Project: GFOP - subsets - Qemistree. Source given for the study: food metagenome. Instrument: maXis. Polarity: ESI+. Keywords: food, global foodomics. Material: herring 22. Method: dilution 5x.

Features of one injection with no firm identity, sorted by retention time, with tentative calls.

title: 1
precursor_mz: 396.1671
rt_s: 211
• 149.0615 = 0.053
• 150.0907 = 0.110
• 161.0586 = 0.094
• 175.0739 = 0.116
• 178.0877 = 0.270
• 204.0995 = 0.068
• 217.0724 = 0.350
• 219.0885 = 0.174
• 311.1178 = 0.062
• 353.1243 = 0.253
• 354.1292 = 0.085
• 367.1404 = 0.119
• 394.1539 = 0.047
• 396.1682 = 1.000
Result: Ion C20H22N5O4+, likely [M+H]+ of C20H21N5O4; structure open. (p = 0.87).
Fragment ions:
150.0907: C7H10N4+•
161.0586: C8H7N3O+•
175.0739: C9H9N3O+•
178.0877: C10H12NO2+
204.0995: C7H14N3O4+
217.0724: C10H9N4O2+
219.0885: C10H11N4O2+
353.1243: C18H17N4O4+ (C2H5N lost)
367.1404: C19H19N4O4+ (CH3N lost)
396.1682: C20H22N5O4+ precursor

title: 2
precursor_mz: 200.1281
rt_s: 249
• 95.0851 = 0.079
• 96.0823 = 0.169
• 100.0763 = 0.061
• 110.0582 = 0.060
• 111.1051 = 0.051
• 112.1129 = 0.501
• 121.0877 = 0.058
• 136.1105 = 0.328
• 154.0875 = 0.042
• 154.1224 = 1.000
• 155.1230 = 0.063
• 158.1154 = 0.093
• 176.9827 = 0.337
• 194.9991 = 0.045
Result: Best ion formula, uncertain: C10H18NO3+. This spectrum alone may not be enough to confirm it. (p = 0.72).
Fragment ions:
95.0851: C7H11+
100.0763: C5H10NO+
112.1129: C7H14N+ (C3H4O3 lost)
154.0875: C8H12NO2+ (C2H6O lost)
154.1224: C9H16NO+ (CH2O2 lost)

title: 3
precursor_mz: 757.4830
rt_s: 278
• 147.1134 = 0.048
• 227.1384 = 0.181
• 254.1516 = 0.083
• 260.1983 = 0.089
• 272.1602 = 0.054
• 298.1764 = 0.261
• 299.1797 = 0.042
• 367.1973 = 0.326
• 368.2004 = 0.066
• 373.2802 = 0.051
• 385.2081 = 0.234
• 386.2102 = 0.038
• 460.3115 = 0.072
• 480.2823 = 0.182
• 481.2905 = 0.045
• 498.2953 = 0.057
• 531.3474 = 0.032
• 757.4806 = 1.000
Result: Formula candidates: C37H70N2NaO12+ (90% of fragment height). If right, neutral C37H70N2O12, [M+Na]+. If C37H70N2NaO12+: fragment formulas: 481.2905 C23H42N2NaO7+, 480.2823 C22H42NO10+, 385.2081 C16H33O10+, 367.1973 C16H31O9+, 260.1983 C15H27NNaO+, 227.1384 C9H20N2NaO3+, 147.1134 C6H15N2O2+.

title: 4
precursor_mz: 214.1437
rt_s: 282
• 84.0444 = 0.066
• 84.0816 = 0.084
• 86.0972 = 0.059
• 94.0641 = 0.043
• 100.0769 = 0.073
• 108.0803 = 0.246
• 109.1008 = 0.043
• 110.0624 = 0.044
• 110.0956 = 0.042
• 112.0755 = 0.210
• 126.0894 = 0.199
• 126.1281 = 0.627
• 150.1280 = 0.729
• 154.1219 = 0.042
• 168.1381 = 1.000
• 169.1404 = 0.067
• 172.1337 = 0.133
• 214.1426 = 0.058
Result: Tentatively 4-methyl-2-[[(Z)-4-oxopent-2-en-2-yl]amino]pentanoic acid, CC(=O)C=C(C)NC(CC(C)C)C(=O)O or a related isomer (C11H19NO3, [M+H]+). (p = 0.52).
Candidates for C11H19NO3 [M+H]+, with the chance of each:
4-methyl-2-[[(Z)-4-oxopent-2-en-2-yl]amino]pentanoic acid, CC(=O)C=C(C)NC(CC(C)C)C(=O)O 52%
2-acetamido-3-propylhex-2-enoic acid, CCCC(CCC)=C(NC(C)=O)C(=O)O 6%
N-methyl-N-[(3R)-5-methyl-2-oxohexan-3-yl]-2-oxopropanamide, CC(=O)C(=O)N(C)C(CC(C)C)C(C)=O 4%
something else 38%
Fragment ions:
84.0444: C4H6NO+
84.0816: C5H10N+
86.0972: C5H12N+
100.0769: C5H10NO+
108.0803: C7H10N+
109.1008: C8H13+
112.0755: C6H10NO+
126.1281: C8H16N+ (C3H4O3 lost)
150.1280: C10H16N+ (CH2O2 + H2O lost)
168.1381: C10H18NO+ (CH2O2 lost)
172.1337: C9H18NO2+ (C2H2O lost)
214.1426: C11H20NO3+ precursor

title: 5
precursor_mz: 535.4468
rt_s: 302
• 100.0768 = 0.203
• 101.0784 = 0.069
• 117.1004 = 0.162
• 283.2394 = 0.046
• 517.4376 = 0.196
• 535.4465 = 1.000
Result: Best ion formula, uncertain: C32H59N2O4+. (p = 0.90).
Fragment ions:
100.0768: C5H10NO+
283.2394: C16H31N2O2+
517.4376: C32H57N2O3+ (H2O lost)
535.4465: C32H59N2O4+ precursor

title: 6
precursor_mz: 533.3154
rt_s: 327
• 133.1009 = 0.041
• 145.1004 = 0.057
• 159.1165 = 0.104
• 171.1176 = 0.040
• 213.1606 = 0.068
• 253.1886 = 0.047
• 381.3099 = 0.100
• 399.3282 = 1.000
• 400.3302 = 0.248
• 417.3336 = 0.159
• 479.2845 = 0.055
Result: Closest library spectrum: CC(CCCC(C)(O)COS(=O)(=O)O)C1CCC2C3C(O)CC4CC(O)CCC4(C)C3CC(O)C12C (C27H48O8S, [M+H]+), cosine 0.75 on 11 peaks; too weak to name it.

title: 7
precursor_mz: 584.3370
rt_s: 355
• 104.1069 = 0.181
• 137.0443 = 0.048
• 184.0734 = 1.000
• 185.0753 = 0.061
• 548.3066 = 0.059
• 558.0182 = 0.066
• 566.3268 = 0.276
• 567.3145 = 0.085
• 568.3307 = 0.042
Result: Ion C30H51NO8P+, likely [M+H]+ of C30H50NO8P; structure open. Likely class: Glycerophospholipids. (p = 0.91).
Fragment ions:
104.1069: C5H14NO+
137.0443: C4H9O5+
184.0734: C5H15NO4P+
566.3268: C30H49NO7P+ (H2O lost)

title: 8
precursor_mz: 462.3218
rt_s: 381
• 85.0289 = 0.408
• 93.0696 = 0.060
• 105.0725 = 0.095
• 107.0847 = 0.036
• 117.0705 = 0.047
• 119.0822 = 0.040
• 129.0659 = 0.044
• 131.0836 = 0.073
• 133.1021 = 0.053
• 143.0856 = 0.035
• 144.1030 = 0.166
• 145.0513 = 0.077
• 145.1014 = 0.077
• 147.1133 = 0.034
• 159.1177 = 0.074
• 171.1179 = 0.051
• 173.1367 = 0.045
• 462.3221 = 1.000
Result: Tentatively the lipid CAR 20:5;O (C27H43NO5, [M+H]+). (p = 0.76).
Fragment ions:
85.0289: C4H5O2+
93.0696: C7H9+
117.0705: C9H9+
133.1021: C10H13+
143.0856: C11H11+
144.1030: C7H14NO2+
145.1014: C11H13+
159.1177: C12H15+
171.1179: C13H15+
462.3221: C27H44NO5+ precursor

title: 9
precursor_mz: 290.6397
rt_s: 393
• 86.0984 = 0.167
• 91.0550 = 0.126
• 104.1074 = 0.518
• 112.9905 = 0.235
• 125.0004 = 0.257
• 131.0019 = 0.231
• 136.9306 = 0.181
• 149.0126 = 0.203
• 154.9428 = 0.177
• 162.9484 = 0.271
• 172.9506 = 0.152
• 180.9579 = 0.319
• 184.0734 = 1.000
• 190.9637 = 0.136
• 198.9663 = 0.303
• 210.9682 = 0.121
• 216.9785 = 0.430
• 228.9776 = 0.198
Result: Unknown.

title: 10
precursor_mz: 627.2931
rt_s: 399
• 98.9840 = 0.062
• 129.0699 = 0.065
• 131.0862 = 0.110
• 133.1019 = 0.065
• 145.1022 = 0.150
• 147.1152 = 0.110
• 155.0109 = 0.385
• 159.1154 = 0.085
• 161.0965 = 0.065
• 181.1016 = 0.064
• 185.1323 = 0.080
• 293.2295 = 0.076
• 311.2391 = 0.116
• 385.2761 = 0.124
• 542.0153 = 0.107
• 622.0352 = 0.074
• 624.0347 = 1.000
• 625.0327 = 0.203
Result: Fragments with one fitting formula: 145.1022 C11H13+, 133.1019 C10H13+, 131.0862 C10H11+, 129.0699 C10H9+.

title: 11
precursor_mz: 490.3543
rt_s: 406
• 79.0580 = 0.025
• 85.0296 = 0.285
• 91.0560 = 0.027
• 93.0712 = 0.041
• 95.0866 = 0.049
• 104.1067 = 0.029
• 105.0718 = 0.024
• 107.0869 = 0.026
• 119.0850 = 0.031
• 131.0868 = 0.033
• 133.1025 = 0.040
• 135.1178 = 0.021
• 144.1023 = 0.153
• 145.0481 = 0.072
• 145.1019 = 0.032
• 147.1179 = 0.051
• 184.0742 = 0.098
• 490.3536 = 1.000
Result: Fragments with one fitting formula: 147.1179 C11H15+, 145.1019 C11H13+, 135.1178 C10H15+, 133.1025 C10H13+, 131.0868 C10H11+, 104.1067 C5H14NO+, 95.0866 C7H11+.

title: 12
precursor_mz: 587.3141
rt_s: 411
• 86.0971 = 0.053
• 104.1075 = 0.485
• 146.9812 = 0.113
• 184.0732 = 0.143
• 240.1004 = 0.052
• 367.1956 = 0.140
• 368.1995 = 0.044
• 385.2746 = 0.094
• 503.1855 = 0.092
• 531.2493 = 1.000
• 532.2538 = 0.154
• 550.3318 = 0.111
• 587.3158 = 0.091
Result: Fragments with one fitting formula: 104.1075 C5H14NO+, 86.0971 C5H12N+. Possible markers: 104.1075 (choline).

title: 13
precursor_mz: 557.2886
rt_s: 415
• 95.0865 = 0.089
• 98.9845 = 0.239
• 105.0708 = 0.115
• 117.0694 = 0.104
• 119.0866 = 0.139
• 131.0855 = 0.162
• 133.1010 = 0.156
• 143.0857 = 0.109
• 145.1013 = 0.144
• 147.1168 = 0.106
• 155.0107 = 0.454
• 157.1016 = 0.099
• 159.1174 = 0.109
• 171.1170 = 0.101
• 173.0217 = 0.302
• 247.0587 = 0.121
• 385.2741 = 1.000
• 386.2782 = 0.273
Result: Tentatively the lipid LPG 22:6 (C28H45O9P, [M+H]+). (p = 0.69).
Fragment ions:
95.0865: C7H11+
98.9845: H4O4P+
105.0708: C8H9+
117.0694: C9H9+
119.0866: C9H11+
131.0855: C10H11+
133.1010: C10H13+
143.0857: C11H11+
145.1013: C11H13+
147.1168: C11H15+
155.0107: C3H8O5P+
157.1016: C12H13+
159.1174: C12H15+
171.1170: C13H15+
173.0217: C3H10O6P+
247.0587: C6H16O8P+

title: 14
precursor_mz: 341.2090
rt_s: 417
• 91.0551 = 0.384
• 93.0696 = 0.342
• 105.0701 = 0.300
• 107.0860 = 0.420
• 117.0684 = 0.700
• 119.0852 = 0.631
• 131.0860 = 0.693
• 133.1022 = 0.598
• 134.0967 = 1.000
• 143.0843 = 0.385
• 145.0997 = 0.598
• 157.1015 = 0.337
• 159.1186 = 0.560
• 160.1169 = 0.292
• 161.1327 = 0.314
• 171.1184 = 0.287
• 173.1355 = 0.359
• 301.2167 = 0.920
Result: Best ion formula, uncertain: C20H30NaO3+. (p = 0.66).
Fragment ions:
91.0551: C7H7+
93.0696: C7H9+
105.0701: C8H9+
107.0860: C8H11+
119.0852: C9H11+
131.0860: C10H11+
133.1022: C10H13+
157.1015: C12H13+
161.1327: C12H17+
171.1184: C13H15+
301.2167: C20H29O2+ (HNaO lost)

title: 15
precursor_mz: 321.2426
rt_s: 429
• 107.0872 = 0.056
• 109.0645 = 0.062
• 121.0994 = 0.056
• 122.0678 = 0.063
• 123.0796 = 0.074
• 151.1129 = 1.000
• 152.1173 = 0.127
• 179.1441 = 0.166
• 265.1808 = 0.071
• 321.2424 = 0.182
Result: Tentatively 11-(3,4-dimethyl-5-propylfuran-2-yl)undec-10-enoic acid, CCCc1oc(C=CCCCCCCCCC(=O)O)c(C)c1C or a related isomer (C20H32O3, [M+H]+). (p = 0.60).
Candidates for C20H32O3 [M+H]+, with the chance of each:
11-(3,4-dimethyl-5-propylfuran-2-yl)undec-10-enoic acid, CCCc1oc(C=CCCCCCCCCC(=O)O)c(C)c1C 60%
something else 40%
Fragment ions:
109.0645: C7H9O+
151.1129: C10H15O+
179.1441: C12H19O+
265.1808: C16H25O3+ (C4H8 lost)
321.2424: C20H33O3+ precursor

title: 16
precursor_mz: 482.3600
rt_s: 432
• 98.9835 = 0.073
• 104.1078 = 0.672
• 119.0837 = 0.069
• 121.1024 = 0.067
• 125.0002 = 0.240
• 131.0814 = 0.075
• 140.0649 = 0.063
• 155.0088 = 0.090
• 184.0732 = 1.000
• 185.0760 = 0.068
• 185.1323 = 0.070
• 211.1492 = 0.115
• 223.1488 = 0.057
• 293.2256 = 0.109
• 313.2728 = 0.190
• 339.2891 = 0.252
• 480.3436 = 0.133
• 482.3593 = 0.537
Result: Probably LPC O-16:0, C24H52NO6P, as [M+H]+. (p = 0.72).
Fragment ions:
104.1078: C5H14NO+
121.1024: C9H13+
125.0002: C2H6O4P+
184.0732: C5H15NO4P+
185.1323: C14H17+
211.1492: C16H19+
223.1488: C17H19+
293.2256: C15H34O3P+
339.2891: C21H39O3+
482.3593: C24H53NO6P+ precursor

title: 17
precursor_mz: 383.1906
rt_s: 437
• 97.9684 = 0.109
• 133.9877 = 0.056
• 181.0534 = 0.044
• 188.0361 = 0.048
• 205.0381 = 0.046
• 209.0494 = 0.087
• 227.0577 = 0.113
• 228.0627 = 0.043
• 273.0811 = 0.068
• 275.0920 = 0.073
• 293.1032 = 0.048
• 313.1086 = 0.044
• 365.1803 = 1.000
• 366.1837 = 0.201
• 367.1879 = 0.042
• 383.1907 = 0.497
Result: Mass differences fit H2O to 365.1803. Formula candidates: C15H28N4NaO6+ (54% of fragment height).

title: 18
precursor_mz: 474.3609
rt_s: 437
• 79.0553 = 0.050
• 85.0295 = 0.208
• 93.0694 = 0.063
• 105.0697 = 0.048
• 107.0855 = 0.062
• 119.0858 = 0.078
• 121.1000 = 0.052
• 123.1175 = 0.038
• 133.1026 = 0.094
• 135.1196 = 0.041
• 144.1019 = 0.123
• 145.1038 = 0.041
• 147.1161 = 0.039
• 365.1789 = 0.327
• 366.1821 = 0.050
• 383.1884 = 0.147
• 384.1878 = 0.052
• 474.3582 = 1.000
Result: Fragments with one fitting formula: 123.1175 C9H15+, 119.0858 C9H11+, 107.0855 C8H11+, 105.0697 C8H9+, 85.0295 C4H5O2+, 79.0553 C6H7+.

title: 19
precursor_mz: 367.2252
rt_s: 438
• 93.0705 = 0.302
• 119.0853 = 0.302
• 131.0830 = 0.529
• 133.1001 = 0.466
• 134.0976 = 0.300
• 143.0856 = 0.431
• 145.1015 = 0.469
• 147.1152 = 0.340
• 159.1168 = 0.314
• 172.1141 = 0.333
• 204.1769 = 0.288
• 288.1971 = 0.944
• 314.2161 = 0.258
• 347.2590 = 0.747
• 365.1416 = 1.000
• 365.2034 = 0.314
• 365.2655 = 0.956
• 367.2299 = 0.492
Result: Best ion formula, uncertain: C22H32NaO3+.

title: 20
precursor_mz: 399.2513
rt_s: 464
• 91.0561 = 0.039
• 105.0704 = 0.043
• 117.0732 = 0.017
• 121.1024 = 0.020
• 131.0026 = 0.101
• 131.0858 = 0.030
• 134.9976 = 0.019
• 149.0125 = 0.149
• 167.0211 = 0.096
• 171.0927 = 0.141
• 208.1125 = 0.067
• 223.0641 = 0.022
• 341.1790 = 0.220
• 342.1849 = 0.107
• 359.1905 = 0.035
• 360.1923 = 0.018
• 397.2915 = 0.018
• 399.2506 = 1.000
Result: The ion is C23H36NaO4+. Another ion of the same compound would help confirm this.

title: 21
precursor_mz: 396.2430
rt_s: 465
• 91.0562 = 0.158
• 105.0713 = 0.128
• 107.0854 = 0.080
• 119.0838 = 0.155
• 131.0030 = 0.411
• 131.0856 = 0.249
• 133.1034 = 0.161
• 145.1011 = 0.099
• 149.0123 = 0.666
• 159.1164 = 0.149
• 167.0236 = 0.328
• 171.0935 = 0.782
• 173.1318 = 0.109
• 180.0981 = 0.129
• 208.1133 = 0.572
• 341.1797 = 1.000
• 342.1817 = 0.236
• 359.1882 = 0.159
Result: Fragments with one fitting formula: 145.1011 C11H13+, 131.0856 C10H11+, 107.0854 C8H11+.

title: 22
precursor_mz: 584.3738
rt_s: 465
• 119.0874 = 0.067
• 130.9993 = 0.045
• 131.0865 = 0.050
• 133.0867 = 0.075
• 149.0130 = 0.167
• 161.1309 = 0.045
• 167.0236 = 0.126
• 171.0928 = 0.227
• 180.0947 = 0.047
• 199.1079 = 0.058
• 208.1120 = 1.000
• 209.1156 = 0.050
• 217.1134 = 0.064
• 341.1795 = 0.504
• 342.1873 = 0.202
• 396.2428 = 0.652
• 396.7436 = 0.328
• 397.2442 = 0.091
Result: Fragments with one fitting formula: 133.0867 C6H13O3+, 131.0865 C10H11+.

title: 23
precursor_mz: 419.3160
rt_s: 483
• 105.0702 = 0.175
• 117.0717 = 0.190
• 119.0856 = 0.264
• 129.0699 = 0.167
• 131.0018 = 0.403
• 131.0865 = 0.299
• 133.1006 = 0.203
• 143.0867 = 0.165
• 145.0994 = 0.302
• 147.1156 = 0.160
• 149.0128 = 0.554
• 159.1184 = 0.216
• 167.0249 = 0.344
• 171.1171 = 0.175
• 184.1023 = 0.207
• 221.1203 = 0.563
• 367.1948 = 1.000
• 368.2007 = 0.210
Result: Fragments with one fitting formula: 171.1171 C13H15+, 143.0867 C11H11+, 131.0865 C10H11+, 129.0699 C10H9+, 119.0856 C9H11+, 105.0702 C8H9+.

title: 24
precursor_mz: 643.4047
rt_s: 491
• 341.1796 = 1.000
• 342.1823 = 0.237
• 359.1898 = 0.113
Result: Unassigned.

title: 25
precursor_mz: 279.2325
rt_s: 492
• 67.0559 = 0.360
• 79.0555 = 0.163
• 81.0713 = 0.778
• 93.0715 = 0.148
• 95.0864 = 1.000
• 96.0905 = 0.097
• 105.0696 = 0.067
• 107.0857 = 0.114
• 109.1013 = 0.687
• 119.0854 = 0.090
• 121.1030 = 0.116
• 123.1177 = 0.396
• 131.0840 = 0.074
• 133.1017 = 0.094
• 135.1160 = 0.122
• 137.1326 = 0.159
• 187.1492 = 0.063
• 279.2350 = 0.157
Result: Fragments with one fitting formula: 137.1326 C10H17+, 133.1017 C10H13+, 123.1177 C9H15+, 119.0854 C9H11+, 109.1013 C8H13+, 107.0857 C8H11+, 105.0696 C8H9+, 95.0864 C7H11+.
